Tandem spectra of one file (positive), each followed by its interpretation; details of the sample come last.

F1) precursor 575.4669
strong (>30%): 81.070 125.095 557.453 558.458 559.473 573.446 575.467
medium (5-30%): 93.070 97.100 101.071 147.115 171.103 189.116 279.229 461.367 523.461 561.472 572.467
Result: Tentative composition C36H63O5+. This scan alone may not settle the call. Observed at 694 s.

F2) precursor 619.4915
strong (>30%): 339.250 [C18H36NaO4+] 619.491 [precursor]
medium (5-30%): 337.233 340.253 617.475
weak (<5%): 341.258
Result: Tentative composition C36H68NaO6+. This scan alone may not settle the call. Observed at 696 s.

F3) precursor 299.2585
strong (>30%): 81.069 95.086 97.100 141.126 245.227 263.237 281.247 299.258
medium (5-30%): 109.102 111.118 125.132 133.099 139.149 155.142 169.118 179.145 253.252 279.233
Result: Likely formula C18H34O3 ([M+H]+, ion C18H35O3+). Observed at 696 s.

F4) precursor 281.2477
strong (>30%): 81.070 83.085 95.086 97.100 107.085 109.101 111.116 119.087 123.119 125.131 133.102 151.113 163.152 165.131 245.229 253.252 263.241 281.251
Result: Losses from the precursor: CO to 253.252. Fragments with one fitting formula: 111.116 C8H15+, 109.101 C8H13+, 107.085 C8H11+, 83.085 C6H11+, 81.070 C6H9+. Observed at 697 s.

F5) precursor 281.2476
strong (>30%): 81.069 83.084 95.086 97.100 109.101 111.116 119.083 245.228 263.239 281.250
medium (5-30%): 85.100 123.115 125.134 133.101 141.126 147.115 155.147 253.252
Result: Losses from the precursor: CO to 253.252. Fragments with one fitting formula: 111.116 C8H15+, 109.101 C8H13+, 95.086 C7H11+. Observed at 699 s.

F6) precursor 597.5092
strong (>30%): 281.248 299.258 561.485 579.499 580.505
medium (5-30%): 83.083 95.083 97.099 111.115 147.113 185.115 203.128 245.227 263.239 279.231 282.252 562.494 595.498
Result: Tentative composition C36H69O6+. Observed at 700 s.

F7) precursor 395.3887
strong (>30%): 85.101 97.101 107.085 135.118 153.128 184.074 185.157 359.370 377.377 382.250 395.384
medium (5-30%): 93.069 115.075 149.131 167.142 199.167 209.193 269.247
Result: Losses from the precursor: H2O to 377.377. Fragments with one fitting formula: 115.075 C6H11O2+, 97.101 C7H13+, 93.069 C7H9+, 85.101 C6H13+. Observed at 701 s.

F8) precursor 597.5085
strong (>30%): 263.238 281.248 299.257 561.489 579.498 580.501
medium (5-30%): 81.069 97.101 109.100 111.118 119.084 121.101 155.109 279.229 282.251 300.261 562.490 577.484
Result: Ion formula C36H69O6+; adduct and structure open. This scan alone may not settle the call. Observed at 701 s.

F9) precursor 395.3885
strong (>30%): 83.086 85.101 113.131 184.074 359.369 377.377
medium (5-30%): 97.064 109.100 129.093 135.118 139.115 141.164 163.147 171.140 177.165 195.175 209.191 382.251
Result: Losses from the precursor: H2O to 377.377. Fragments with one fitting formula: 85.101 C6H13+, 83.086 C6H11+. Observed at 701 s.

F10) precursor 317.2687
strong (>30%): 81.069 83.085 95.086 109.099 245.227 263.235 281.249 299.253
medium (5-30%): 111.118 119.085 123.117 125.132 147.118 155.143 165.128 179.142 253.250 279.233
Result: Ion formula C18H37O4+; adduct and structure open. This scan alone may not settle the call. Observed at 702 s.

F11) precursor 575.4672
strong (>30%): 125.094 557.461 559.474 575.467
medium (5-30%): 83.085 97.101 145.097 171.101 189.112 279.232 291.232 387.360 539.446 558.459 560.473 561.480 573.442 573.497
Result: Tentative composition C36H63O5+. Observed at 702 s.

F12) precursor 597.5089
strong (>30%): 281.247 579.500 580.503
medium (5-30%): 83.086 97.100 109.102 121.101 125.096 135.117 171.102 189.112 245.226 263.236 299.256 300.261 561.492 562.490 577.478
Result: Tentative composition C36H69O6+. Observed at 702 s.

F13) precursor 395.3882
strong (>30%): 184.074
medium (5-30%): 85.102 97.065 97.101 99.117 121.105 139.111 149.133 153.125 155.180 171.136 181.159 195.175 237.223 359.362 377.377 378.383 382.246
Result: Losses from the precursor: H2O to 377.377. Fragments with one fitting formula: 99.117 C7H15+, 97.101 C7H13+, 97.065 C6H9O+. Observed at 703 s.

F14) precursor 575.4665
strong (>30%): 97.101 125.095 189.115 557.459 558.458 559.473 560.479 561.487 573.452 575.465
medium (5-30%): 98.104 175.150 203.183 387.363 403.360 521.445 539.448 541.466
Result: Tentative composition C36H63O5+. Observed at 703 s.

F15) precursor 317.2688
strong (>30%): 83.086 [C6H11+] 97.100 [C7H13+] 245.225 263.236 [C18H31O+ loss of 3 H2O] 281.248 [C18H33O2+ loss of 2 H2O] 299.260
medium (5-30%): 81.069 [C6H9+] 95.085 [C7H11+] 109.101 [C8H13+] 111.117 [C8H15+] 121.102 [C9H13+] 123.117 [C9H15+] 125.130 147.118 149.134 161.132 [C12H17+] 193.159 282.252
Result: [M+H]+ of C18H36O4; a weak lead is 10,12-dihydroxyoctadecanoic acid, CCCCCCC(O)CC(O)CCCCCCCCC(=O)O or something close to it. Observed at 703 s.
Structure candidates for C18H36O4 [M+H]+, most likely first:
- 9,10-Dihydroxystearic acid, CCCCCCCCC(O)C(O)CCCCCCCC(=O)O (11%)
- 10,13-dihydroxyoctadecanoic acid, CCCCCC(O)CCC(O)CCCCCCCCC(=O)O (8%)
- 8,11-dihydroxyoctadecanoic acid, CCCCCCCC(O)CCC(O)CCCCCCC(=O)O (6%)
- 10,12-dihydroxyoctadecanoic acid, CCCCCCC(O)CC(O)CCCCCCCCC(=O)O (6%)
- 9,12-dihydroxy stearic acid, CCCCCCC(O)CCC(O)CCCCCCCC(=O)O (5%)
- something else (64%)

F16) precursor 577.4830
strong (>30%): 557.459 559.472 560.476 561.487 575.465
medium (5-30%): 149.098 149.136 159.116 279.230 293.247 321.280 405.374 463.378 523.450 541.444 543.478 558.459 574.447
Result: Ion formula C36H65O5+; adduct and structure open. Observed at 705 s.

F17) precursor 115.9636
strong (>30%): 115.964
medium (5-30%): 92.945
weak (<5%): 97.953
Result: Reads as inorganic or metal-containing ion. This scan alone may not settle the call. Observed at 705 s.

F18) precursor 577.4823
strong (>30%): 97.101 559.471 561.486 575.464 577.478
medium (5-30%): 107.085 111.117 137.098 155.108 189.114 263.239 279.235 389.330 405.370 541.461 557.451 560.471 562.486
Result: Ion formula C36H65O5+; adduct and structure open. Observed at 706 s.

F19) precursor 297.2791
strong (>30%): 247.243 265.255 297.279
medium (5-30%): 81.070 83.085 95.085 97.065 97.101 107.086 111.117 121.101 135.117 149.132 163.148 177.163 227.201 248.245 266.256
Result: Ion formula C19H37O2+; adduct and structure open. Observed at 707 s.

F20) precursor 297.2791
strong (>30%): 247.242 [C18H31+ loss of CH6O2] 265.252 [C18H33O+ loss of CH4O] 297.279 [precursor]
medium (5-30%): 79.054 [C6H7+] 83.085 [C6H11+] 95.084 [C7H11+] 97.102 [C7H13+] 109.102 111.081 [C7H11O+] 111.115 121.101 [C9H13+] 123.118 [C9H15+] 125.096 [C8H13O+] 135.116 [C10H15+] 149.132 [C11H17+] 163.148 [C12H19+] 248.246 266.257
Result: Likely formula C19H36O2 ([M+H]+, ion C19H37O2+). Class: Fatty Acyls. Observed at 708 s.

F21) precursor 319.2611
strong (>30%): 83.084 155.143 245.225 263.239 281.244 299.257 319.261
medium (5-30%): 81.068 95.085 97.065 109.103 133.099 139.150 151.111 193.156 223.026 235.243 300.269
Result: Ion formula C19H36NaO2+; adduct and structure open. Another ion of the same compound would help confirm this. Observed at 708 s.

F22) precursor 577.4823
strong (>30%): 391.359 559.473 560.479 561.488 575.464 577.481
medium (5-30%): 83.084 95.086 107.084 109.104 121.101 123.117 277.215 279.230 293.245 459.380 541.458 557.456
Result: Tentative composition C36H65O5+. Observed at 710 s.

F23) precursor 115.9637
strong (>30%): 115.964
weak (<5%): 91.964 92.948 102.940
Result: Reads as inorganic or metal-containing ion. This scan alone may not settle the call. Observed at 711 s.

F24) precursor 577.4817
strong (>30%): 559.470 [C36H63O4+ loss of H2O] 560.477 [C36H64O4+•]
medium (5-30%): 95.084 109.101 [C8H13+] 119.085 [C9H11+] 133.101 [C10H13+] 135.118 262.249 265.215 279.231 [C18H31O2+] 391.356 [C26H47O2+] 392.363 403.356 [C27H47O2+] 463.383 541.463 561.485 575.464 577.486 [precursor]
Result: Tentative composition C36H65O5+. Observed at 711 s.

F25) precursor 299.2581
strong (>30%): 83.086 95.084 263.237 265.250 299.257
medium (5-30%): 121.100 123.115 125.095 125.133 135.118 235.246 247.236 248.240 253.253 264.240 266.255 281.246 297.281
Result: Ion formula C18H35O3+; adduct and structure open. Observed at 712 s.

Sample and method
Organism: Homo sapiens
MS platform: maXis 4G
Preparation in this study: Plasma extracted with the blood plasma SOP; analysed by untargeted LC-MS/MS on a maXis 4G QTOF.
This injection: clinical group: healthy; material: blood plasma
Study: Nobel twin study blood plasma
MassIVE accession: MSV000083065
